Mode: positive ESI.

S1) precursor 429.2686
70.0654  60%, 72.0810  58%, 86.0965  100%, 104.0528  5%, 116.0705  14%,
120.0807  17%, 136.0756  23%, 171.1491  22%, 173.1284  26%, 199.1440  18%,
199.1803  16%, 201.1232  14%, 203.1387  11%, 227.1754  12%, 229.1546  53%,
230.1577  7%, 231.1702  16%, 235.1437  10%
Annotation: Low-mass fragments fit 116.0705 C5H10NO2+, 86.0965 C5H12N+, 72.0810 C4H10N+, 70.0654 C4H8N+. Formula: undetermined. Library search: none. Elutes at 148 s.

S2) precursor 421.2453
70.0654  48% C4H8N+, 72.0811  40% C4H10N+, 84.0445  9% C4H6NO+, 84.0808  10% C5H10N+, 86.0965  100% C5H12N+,
110.0711  10% C5H8N3+, 116.0706  12% C5H10NO2+, 120.0807  44%, 129.1022  8%, 132.1018  13% C6H14NO2+,
157.1336  9% C8H17N2O+, 164.1070  16% C10H14NO+, 211.1052  13%, 230.1387  9% C11H20NO4+, 308.1576  29% C13H23N3NaO4+,
337.2117  32%, 385.2342  11%, 421.2427  51% precursor
Annotation: Tentative composition C19H34N4NaO5+. This ion alone may not settle the call. Elutes at 152 s.

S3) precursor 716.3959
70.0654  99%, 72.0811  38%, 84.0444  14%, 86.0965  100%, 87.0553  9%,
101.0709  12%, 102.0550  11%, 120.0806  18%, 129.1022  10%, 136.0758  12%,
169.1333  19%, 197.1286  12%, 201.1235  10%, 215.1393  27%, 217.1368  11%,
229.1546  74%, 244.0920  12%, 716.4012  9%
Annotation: Low-mass fragments fit 102.0550 C4H8NO2+, 101.0709 C4H9N2O+, 87.0553 C3H7N2O+, 86.0965 C5H12N+, 84.0444 C4H6NO+, 72.0811 C4H10N+, 70.0654 C4H8N+. Formula: undetermined. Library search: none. Elutes at 149 s.

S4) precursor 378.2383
70.0654  8% C4H8N+, 72.0810  38% C4H10N+, 86.0965  100% C5H12N+, 87.0997  6%, 120.0807  28%,
166.0863  6% C9H12NO2+, 185.1647  59% C10H21N2O+, 186.1683  6%, 213.1596  22% C11H21N2O2+, 219.1497  5% C13H19N2O+,
233.1646  9% C14H21N2O+
Annotation: [M+H]+ of C20H31N3O4; a weak lead is Val-Ile-Phe, CCC(C)C(NC(=O)C(N)C(C)C)C(=O)NC(Cc1ccccc1)C(=O)O or something close to it. Class: Polypeptides. Elutes at 152 s.
Candidates for C20H31N3O4 [M+H]+, with the chance of each: Val-Leu-Phe, CC(C)CC(NC(=O)C(N)C(C)C)C(=O)NC(Cc1ccccc1)C(=O)O, p=0.19; Val-Ile-Phe, CCC(C)C(NC(=O)C(N)C(C)C)C(=O)NC(Cc1ccccc1)C(=O)O, p=0.08; none of these, p=0.73

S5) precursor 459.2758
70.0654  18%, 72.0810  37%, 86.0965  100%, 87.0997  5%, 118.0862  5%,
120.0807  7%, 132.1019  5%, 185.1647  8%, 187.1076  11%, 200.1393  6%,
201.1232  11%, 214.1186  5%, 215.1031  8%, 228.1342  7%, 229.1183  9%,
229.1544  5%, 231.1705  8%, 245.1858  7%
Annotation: Low-mass fragments fit 86.0965 C5H12N+, 72.0810 C4H10N+, 70.0654 C4H8N+. Formula: undetermined. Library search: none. Elutes at 148 s.

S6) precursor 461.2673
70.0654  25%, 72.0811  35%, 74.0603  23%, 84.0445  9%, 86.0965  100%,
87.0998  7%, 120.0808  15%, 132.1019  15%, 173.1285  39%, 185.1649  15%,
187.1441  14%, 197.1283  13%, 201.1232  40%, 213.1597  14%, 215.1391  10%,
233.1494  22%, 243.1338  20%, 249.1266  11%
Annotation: Low-mass fragments fit 86.0965 C5H12N+, 84.0445 C4H6NO+, 74.0603 C3H8NO+, 72.0811 C4H10N+, 70.0654 C4H8N+. Formula candidates: C22H41N2O6S+ 0.11. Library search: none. Elutes at 144 s.

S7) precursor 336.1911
70.0654  4% C4H8N+, 86.0965  61% C5H12N+, 120.0807  51%, 121.0840  5%, 143.1178  100% C7H15N2O+,
144.1214  8%, 166.0862  37% C9H12NO2+, 171.1127  19% C8H15N2O2+, 177.1021  8% C10H13N2O+
Annotation: [M+H]+ of C17H25N3O4; a weak lead is Gly-Leu-Phe, CC(C)CC(NC(=O)CN)C(=O)NC(Cc1ccccc1)C(=O)O or something close to it. Elutes at 151 s.
Candidates for C17H25N3O4 [M+H]+, with the chance of each: Gly-Leu-Phe, CC(C)CC(NC(=O)CN)C(=O)NC(Cc1ccccc1)C(=O)O, p=0.29; Gly-Phe-Leu, CC(C)CC(NC(=O)C(Cc1ccccc1)NC(=O)CN)C(=O)O, p=0.05; Gly-Phe-Ile, CCC(C)C(NC(=O)C(Cc1ccccc1)NC(=O)CN)C(=O)O, p=0.05; Gly-Ile-Phe, CCC(C)C(NC(=O)CN)C(=O)NC(Cc1ccccc1)C(=O)O, p=0.05; none of these, p=0.56

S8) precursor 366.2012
60.0448  6% C2H6NO+, 70.0655  6% C4H8N+, 72.0811  5% C4H10N+, 86.0965  43% C5H12N+, 87.0554  9% C3H7N2O+,
120.0808  18%, 128.1070  7% C7H14NO+, 154.0839  6%, 166.0863  11% C9H12NO2+, 173.1285  100% C8H17N2O2+,
174.1320  9%, 201.1233  18% C9H17N2O3+, 207.1129  7% C11H15N2O2+, 253.1521  17%
Annotation: [M+H]+ of C18H27N3O5; a weak lead is Ser-Leu-Phe, CC(C)CC(NC(=O)C(N)CO)C(=O)NC(Cc1ccccc1)C(=O)O or something close to it. Class: Polypeptides. Elutes at 145 s.
Candidates for C18H27N3O5 [M+H]+, with the chance of each: Ser-Leu-Phe, CC(C)CC(NC(=O)C(N)CO)C(=O)NC(Cc1ccccc1)C(=O)O, p=0.26; Ser-Ile-Phe, CCC(C)C(NC(=O)C(N)CO)C(=O)NC(Cc1ccccc1)C(=O)O, p=0.07; none of these, p=0.67

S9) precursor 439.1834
70.0654  82% C4H8N+, 72.0810  82% C4H10N+, 84.0809  13% C5H10N+, 86.0965  100% C5H12N+, 120.0807  31%,
136.0755  13% C8H10NO+, 147.0440  28% C9H7O2+, 183.1491  17% C10H19N2O+, 201.0544  74% C12H9O3+, 204.1019  27% C12H14NO2+,
229.1547  22%, 256.0600  43% C14H10NO4+, 292.2012  17%, 298.1068  17% C17H16NO4+, 323.0909  47% C19H15O5+,
324.0944  11%, 422.1595  34% C24H24NO6+ (loss of NH3), 439.1864  55% precursor
Annotation: Ion C24H27N2O6+, likely [M+H]+ of C24H26N2O6; structure open. A better scan would help confirm this. Elutes at 147 s.

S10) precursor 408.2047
70.0654  9%, 72.0810  6%, 84.0445  8%, 86.0965  100%, 87.0997  5%,
102.0549  7%, 120.0807  54%, 132.1018  11%, 136.0756  50%, 166.0863  34% C9H12NO2+,
197.1283  15%, 215.1391  29%, 230.1387  6% C11H20NO4+, 231.1131  6%, 243.1337  9%,
249.1595  26%, 277.1541  7%, 323.1961  12%
Annotation: Tentative composition C21H30NO7+. The call may need more than this one scan. Elutes at 149 s.

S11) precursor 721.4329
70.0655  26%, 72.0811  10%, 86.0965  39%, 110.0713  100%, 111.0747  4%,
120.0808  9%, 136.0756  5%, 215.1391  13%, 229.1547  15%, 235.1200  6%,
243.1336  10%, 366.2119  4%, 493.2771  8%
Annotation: Low-mass fragments fit 86.0965 C5H12N+, 72.0811 C4H10N+, 70.0655 C4H8N+. Formula: undetermined. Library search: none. Elutes at 144 s.

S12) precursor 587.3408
70.0654  33% C4H8N+, 72.0810  23% C4H10N+, 84.0445  6% C4H6NO+, 86.0965  100% C5H12N+, 102.0549  9% C4H8NO2+,
120.0807  7%, 132.1018  7% C6H14NO2+, 173.0556  31%, 185.0920  6% C8H13N2O3+, 199.0711  7%,
199.1803  9% C11H23N2O+, 201.1232  8% C9H17N2O3+, 215.1391  10% C10H19N2O3+, 229.1187  6%, 229.1546  9% C11H21N2O3+,
244.0924  49% C9H14N3O5+, 342.1301  6% C14H20N3O7+, 357.1766  15% C15H25N4O6+
Annotation: Ion C26H47N6O9+, likely [M+H]+ of C26H46N6O9; structure open. Elutes at 152 s.

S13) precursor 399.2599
70.0654  93% C4H8N+, 72.0810  7% C4H10N+, 86.0965  32% C5H12N+, 116.0705  6% C5H10NO2+, 120.0807  8%,
143.1179  15% C7H15N2O+, 159.0916  5% C10H11N2+, 229.1546  100% C11H21N2O3+, 230.1579  12%
Annotation: [M+H]+ of C19H34N4O5; a weak lead is CCC(C)C(NC(=O)C1CCCN1C(=O)C(NC(=O)C(C)N)C(C)C)C(=O)O or something close to it. Elutes at 146 s.
Candidates for C19H34N4O5 [M+H]+, with the chance of each: CCC(C)C(NC(=O)C1CCCN1C(=O)C(NC(=O)C(C)N)C(C)C)C(=O)O, p=0.36; CC(C)CC(NC(=O)C1CCCN1C(=O)C(NC(=O)C(C)N)C(C)C)C(=O)O (in silico), p=0.03; none of these, p=0.61

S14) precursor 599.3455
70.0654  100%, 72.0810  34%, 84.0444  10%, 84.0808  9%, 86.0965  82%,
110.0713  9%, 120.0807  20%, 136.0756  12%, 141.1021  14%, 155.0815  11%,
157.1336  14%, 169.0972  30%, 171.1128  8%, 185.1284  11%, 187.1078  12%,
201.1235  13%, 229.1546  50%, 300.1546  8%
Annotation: Low-mass fragments fit 86.0965 C5H12N+, 84.0808 C5H10N+, 84.0444 C4H6NO+, 72.0810 C4H10N+, 70.0654 C4H8N+. Formula: undetermined. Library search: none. Elutes at 148 s.

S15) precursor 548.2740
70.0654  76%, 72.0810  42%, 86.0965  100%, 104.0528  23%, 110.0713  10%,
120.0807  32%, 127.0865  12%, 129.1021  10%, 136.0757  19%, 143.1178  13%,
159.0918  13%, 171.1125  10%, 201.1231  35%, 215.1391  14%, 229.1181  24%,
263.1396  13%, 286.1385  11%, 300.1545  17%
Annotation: Low-mass fragments fit 86.0965 C5H12N+, 72.0810 C4H10N+, 70.0654 C4H8N+. Formula: undetermined. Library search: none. Elutes at 146 s.

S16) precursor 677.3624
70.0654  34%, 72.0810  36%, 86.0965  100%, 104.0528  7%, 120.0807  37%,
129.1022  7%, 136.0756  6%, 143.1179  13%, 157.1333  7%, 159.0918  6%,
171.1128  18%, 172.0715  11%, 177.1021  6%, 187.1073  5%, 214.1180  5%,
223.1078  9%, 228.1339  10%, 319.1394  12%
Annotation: Low-mass fragments fit 86.0965 C5H12N+, 72.0810 C4H10N+, 70.0654 C4H8N+. Formula: undetermined. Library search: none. Elutes at 145 s.

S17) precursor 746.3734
70.0654  83% C4H8N+, 72.0810  65% C4H10N+, 84.0445  12% C4H6NO+, 86.0965  100% C5H12N+, 120.0808  15%,
129.1022  28%, 136.0756  13% C8H10NO+, 143.1178  15% C7H15N2O+, 171.1129  17% C8H15N2O2+, 197.1285  16% C10H17N2O2+,
201.1230  26% C9H17N2O3+, 215.1393  28% C10H19N2O3+, 225.1230  18% C11H17N2O3+, 229.1184  12%, 229.1540  14% C11H21N2O3+,
247.1106  50%, 258.1449  11%, 348.1588  16%
Annotation: Tentative composition C32H56N7O11S+. Elutes at 147 s.

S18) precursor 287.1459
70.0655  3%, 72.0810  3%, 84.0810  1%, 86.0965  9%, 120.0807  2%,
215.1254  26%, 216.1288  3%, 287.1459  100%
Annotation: Low-mass fragments fit 86.0965 C5H12N+, 72.0810 C4H10N+, 70.0655 C4H8N+. Formula: undetermined. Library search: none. Elutes at 149 s.

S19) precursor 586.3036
70.0654  62% C4H8N+, 72.0810  20% C4H10N+, 84.0444  11% C4H6NO+, 86.0965  100% C5H12N+, 102.0549  24% C4H8NO2+,
120.0806  11%, 132.1018  9% C6H14NO2+, 136.0754  7% C8H10NO+, 173.0556  30% C6H9N2O4+, 185.0919  20% C8H13N2O3+,
197.1282  8% C10H17N2O2+, 199.0711  7% C8H11N2O4+, 213.0869  20% C9H13N2O4+, 215.1392  7% C10H19N2O3+, 229.1544  24% C11H21N2O3+,
244.0925  46% C9H14N3O5+, 342.1295  26% C14H20N3O7+, 357.1767  18%
Annotation: [M+H]+ of C26H43N5O10; a weak lead is CCC(C)C(NC(=O)C(CC(=O)O)NC(=O)C(NC(=O)C1CCCN1C(=O)C(N)CCC(=O)O)C(C)CC)C(=O)O or something close to it. Class: Polypeptides. Elutes at 150 s.

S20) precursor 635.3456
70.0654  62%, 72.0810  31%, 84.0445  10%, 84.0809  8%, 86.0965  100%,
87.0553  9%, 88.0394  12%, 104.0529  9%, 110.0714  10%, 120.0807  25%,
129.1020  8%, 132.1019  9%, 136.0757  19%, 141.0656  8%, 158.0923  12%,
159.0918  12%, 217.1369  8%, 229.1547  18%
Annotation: Low-mass fragments fit 88.0394 C3H6NO2+, 87.0553 C3H7N2O+, 86.0965 C5H12N+, 84.0809 C5H10N+, 84.0445 C4H6NO+, 72.0810 C4H10N+, 70.0654 C4H8N+. Formula: undetermined. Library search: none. Elutes at 152 s.

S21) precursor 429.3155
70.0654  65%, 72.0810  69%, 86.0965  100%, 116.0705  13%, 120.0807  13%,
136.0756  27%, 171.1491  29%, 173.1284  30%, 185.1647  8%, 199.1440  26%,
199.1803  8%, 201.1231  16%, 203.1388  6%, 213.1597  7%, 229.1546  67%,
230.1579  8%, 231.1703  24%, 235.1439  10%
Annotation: Low-mass fragments fit 116.0705 C5H10NO2+, 86.0965 C5H12N+, 72.0810 C4H10N+, 70.0654 C4H8N+. Formula: undetermined. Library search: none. Elutes at 146 s.

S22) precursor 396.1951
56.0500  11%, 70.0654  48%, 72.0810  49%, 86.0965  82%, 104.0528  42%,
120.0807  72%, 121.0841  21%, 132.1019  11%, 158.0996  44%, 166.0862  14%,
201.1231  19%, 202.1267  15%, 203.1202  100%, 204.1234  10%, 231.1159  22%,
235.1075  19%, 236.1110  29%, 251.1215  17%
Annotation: Low-mass fragments fit 86.0965 C5H12N+, 72.0810 C4H10N+, 70.0654 C4H8N+, 56.0500 C3H6N+. Formula candidates: C19H30N3O4S+ 0.13. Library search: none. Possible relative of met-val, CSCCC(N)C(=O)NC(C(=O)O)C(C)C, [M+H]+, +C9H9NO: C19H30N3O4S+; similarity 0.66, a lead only. Elutes at 150 s.

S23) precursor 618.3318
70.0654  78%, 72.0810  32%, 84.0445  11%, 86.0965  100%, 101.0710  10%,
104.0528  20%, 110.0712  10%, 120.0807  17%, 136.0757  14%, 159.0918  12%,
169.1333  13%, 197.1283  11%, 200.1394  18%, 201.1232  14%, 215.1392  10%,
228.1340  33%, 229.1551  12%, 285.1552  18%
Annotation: Low-mass fragments fit 101.0710 C4H9N2O+, 86.0965 C5H12N+, 84.0445 C4H6NO+, 72.0810 C4H10N+, 70.0654 C4H8N+. Formula: undetermined. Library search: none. Elutes at 151 s.

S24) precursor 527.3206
70.0654  100% C4H8N+, 72.0810  20% C4H10N+, 86.0965  89% C5H12N+, 101.0709  11% C4H9N2O+, 120.0807  14%,
127.0865  68% C6H11N2O+, 132.1018  12% C6H14NO2+, 155.0814  86% C7H11N2O2+, 183.1490  12% C10H19N2O+, 197.1282  18% C10H17N2O2+,
215.1390  24% C10H19N2O3+, 229.1545  27% C11H21N2O3+, 240.1705  12% C12H22N3O2+, 242.1497  47% C11H20N3O3+, 243.1330  25% C11H19N2O4+,
260.1600  20% C11H22N3O4+, 268.1649  14% C13H22N3O3+, 300.1904  11% C14H26N3O4+
Annotation: Ion C24H43N6O7+, likely [M+H]+ of C24H42N6O7; structure open. Class: Polypeptides. Elutes at 149 s.

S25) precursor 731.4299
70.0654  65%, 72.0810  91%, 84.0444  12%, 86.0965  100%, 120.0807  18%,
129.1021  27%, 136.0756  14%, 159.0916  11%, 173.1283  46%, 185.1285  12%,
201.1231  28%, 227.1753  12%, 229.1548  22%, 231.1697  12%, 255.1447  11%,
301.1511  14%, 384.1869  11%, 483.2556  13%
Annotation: Low-mass fragments fit 86.0965 C5H12N+, 84.0444 C4H6NO+, 72.0810 C4H10N+, 70.0654 C4H8N+. Formula: undetermined. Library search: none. Elutes at 150 s.

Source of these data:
Sample origin: Mus musculus
MS platform: Q Exactive
Study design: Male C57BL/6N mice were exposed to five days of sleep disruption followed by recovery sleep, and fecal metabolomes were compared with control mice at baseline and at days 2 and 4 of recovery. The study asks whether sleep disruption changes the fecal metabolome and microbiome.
Sample: material: feces; method: C18 UHPLC, Q Exactive, positive mode; strain: C57BL/6N
Study: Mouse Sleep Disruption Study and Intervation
